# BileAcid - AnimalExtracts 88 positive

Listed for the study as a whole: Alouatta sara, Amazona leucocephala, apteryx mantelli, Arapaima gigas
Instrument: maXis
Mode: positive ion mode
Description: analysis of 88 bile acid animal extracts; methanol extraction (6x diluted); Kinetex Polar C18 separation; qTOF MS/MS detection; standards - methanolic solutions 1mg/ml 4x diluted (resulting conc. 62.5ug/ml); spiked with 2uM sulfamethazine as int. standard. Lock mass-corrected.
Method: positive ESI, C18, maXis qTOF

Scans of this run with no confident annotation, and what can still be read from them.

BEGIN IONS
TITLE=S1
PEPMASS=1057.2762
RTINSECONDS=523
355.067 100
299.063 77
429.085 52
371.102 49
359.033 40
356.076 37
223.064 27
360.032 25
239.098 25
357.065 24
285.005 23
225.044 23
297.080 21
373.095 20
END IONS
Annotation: Likely siloxane background ion.

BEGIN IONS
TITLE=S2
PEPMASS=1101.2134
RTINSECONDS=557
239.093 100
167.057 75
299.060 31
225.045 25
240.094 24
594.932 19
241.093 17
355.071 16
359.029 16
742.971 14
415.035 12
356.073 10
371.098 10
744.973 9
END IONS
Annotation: Formula: undetermined. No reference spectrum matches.

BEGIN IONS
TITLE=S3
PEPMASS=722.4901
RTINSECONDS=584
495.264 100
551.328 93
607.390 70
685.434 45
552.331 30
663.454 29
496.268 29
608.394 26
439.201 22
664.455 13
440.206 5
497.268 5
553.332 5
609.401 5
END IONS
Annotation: Formula: undetermined. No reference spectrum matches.

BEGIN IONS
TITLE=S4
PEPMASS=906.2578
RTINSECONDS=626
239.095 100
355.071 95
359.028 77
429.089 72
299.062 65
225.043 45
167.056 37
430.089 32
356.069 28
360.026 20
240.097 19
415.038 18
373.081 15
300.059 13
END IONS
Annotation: Likely siloxane background ion.
